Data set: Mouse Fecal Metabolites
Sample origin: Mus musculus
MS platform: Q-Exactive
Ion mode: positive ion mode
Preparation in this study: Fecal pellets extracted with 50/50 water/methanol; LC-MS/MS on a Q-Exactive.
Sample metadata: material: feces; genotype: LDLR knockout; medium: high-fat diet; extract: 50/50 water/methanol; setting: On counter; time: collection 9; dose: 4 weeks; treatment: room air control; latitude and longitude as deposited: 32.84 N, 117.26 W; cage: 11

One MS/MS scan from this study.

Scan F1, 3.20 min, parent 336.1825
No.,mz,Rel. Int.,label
1,183.1747,1.00,C12H23O+ loss of C6H3NO4
2,212.1650,0.96,C12H22NO2+ loss of C6H4O3
3,209.1329,0.72,C16H17+ loss of C2H9NO5
4,109.1014,0.70,C8H13+
5,165.1639,0.55,C12H21+ loss of C6H5NO5
6,72.0447,0.53,C3H6NO+
7,95.0856,0.53,C7H11+
8,170.1540,0.42,C10H20NO+ loss of C8H6O4
9,227.1432,0.37,C16H19O+ loss of C2H7NO4
10,319.2430,0.36,
Assignment: Tentative composition C18H26NO5+. This spectrum alone may not be enough to confirm it.
Structure candidates for C18H25NO5 [M+H]+, most likely first: alpha-CEHC glycine, Cc1c(C)c2c(c(C)c1O)CCC(C)(CCC(=O)NCC(=O)O)O2: 26% | other: 74%
